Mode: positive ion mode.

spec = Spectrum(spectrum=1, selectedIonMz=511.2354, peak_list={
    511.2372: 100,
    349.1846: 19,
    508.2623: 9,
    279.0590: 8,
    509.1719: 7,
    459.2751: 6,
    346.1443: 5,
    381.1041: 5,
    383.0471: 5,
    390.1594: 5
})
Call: Ion formula probably C20H40NaO13+. Another ion of the same compound would help confirm this. Retention 135 s.

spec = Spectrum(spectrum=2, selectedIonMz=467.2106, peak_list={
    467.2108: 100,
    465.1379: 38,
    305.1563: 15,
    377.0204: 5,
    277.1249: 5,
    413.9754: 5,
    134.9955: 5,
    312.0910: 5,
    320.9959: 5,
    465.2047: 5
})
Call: Ion formula probably C18H36NaO12+. This scan alone may not settle the call. Retention 128 s.

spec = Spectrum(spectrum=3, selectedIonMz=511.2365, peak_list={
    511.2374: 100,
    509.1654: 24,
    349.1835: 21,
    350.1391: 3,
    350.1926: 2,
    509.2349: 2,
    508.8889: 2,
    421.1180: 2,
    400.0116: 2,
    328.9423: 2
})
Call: Ion formula probably C20H40NaO13+. Another ion of the same compound would help confirm this. Retention 136 s.

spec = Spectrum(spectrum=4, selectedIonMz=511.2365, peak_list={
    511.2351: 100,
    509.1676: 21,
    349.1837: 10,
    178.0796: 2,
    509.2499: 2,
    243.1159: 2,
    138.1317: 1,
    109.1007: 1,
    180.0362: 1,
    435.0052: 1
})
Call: Ion formula probably C20H40NaO13+. Another ion of the same compound would help confirm this. Retention 137 s.

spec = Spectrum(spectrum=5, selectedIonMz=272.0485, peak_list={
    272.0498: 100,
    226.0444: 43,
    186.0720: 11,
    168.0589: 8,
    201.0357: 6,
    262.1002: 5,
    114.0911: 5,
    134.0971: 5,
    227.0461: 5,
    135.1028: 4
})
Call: Tentatively O=C(O)C1CSc2ncc3c4ccccc4nc-3n21 (C13H9N3O2S, [M+H]+). This scan alone may not settle the call. (p = 0.69). Retention 134 s.
Peak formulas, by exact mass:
- 201.0357: C10H7N3S+•
- 226.0444: C12H8N3S+ loss of CH2O2
- 272.0498: precursor
Candidates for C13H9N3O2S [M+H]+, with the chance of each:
- O=C(O)C1CSc2ncc3c4ccccc4nc-3n21 (69%)
- something else (31%)

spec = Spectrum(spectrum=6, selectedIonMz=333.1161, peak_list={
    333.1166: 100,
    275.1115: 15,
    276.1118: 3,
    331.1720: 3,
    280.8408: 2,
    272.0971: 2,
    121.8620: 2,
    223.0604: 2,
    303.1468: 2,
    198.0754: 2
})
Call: Ion formula probably C12H22NaO9+. This scan alone may not settle the call. Retention 135 s.

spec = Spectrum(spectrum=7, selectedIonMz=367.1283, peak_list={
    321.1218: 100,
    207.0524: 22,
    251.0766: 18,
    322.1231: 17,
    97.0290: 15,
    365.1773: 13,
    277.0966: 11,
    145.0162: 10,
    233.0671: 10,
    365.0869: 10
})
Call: Ion formula probably C20H19N2O5+. This scan alone may not settle the call. Retention 130 s.

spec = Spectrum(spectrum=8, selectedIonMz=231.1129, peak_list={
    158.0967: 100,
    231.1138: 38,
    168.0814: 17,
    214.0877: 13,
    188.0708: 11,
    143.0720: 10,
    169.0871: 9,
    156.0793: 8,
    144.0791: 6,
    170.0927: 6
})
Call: Likely Tetrahydroharman-3-carboxylic acid, CC1NC(C(=O)O)Cc2c1[nH]c1ccccc21 (C13H14N2O2, [M+H]+). Likely class: Harmala alkaloids. This scan alone may not settle the call. (p = 0.80). Retention 133 s.
Peak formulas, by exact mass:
- 158.0967: C11H12N+ loss of C2H3NO2
- 168.0814: C12H10N+ loss of CH5NO2
- 188.0708: C11H10NO2+ loss of C2H5N
- 231.1138: precursor
Candidates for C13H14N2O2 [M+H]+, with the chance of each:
- Tetrahydroharman-3-carboxylic acid, CC1NC(C(=O)O)Cc2c1[nH]c1ccccc21 (80%)
- something else (20%)

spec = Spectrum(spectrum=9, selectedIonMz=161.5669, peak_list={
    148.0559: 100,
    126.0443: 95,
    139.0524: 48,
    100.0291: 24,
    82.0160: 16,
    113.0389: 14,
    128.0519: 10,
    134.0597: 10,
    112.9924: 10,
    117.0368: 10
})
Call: Not annotated. Retention 132 s.

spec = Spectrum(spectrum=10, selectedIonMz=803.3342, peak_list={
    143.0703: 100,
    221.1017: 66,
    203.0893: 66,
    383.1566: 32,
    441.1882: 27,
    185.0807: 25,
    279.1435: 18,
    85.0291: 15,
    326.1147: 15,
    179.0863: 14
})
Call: Fragments with one fitting formula: 143.0703 C7H11O3+. Retention 128 s.

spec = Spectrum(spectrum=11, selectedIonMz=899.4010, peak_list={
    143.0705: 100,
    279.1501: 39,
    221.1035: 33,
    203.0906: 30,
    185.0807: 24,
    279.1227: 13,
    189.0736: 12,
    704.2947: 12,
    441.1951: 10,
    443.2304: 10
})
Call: Fragments with one fitting formula: 143.0705 C7H11O3+. Retention 131 s.

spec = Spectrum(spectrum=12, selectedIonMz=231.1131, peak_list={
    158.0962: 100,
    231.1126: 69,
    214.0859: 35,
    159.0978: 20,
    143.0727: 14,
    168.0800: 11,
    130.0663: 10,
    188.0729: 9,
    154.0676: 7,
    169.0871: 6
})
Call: Likely Tetrahydroharman-3-carboxylic acid, CC1NC(C(=O)O)Cc2c1[nH]c1ccccc21 (C13H14N2O2, [M+H]+). Likely class: Harmala alkaloids. This scan alone may not settle the call. (p = 0.80). Retention 134 s.
Peak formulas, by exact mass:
- 143.0727: C10H9N+•
- 158.0962: C11H12N+ loss of C2H3NO2
- 168.0800: C12H10N+ loss of CH5NO2
- 214.0859: C13H12NO2+ loss of NH3
- 231.1126: precursor
Candidates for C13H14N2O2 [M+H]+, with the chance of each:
- Tetrahydroharman-3-carboxylic acid, CC1NC(C(=O)O)Cc2c1[nH]c1ccccc21 (80%)
- something else (20%)

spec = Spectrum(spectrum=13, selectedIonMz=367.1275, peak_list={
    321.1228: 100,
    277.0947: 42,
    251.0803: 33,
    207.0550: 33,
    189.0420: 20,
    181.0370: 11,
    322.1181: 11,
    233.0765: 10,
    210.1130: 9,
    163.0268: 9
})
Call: Ion formula probably C20H19N2O5+. This scan alone may not settle the call. (p = 0.73). Retention 132 s.
Peak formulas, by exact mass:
- 181.0370: C8H7NO4+•
- 189.0420: C10H7NO3+•
- 207.0550: C13H7N2O+
- 277.0947: C14H15NO5+•
- 321.1228: C19H17N2O3+ loss of CH2O2

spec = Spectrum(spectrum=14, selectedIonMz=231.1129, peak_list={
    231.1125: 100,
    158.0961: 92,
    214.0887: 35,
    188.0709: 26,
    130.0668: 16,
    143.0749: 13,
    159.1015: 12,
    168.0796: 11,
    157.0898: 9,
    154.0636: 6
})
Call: Likely Tetrahydroharman-3-carboxylic acid, CC1NC(C(=O)O)Cc2c1[nH]c1ccccc21 (C13H14N2O2, [M+H]+). Likely class: Harmala alkaloids. This scan alone may not settle the call. (p = 0.80). Retention 135 s.
Peak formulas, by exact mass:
- 158.0961: C11H12N+ loss of C2H3NO2
- 188.0709: C11H10NO2+ loss of C2H5N
- 231.1125: precursor
Candidates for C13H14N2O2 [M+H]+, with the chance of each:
- Tetrahydroharman-3-carboxylic acid, CC1NC(C(=O)O)Cc2c1[nH]c1ccccc21 (80%)
- something else (20%)

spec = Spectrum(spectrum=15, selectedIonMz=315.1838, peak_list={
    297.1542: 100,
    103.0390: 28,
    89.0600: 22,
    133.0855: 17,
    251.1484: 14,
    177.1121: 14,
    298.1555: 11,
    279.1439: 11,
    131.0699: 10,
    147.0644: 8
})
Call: Reads as magnesium adduct ion (MgC15H31O3S+). (p = 0.50). Retention 132 s.

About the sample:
Organism: Homo sapiens
Acquired on: maXis impact HD
Method: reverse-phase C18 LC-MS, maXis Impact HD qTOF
Extract: 90% ethanol-water
Material: stool (fecal swab)
Data set: American Gut Phase 1 - Metabolomics
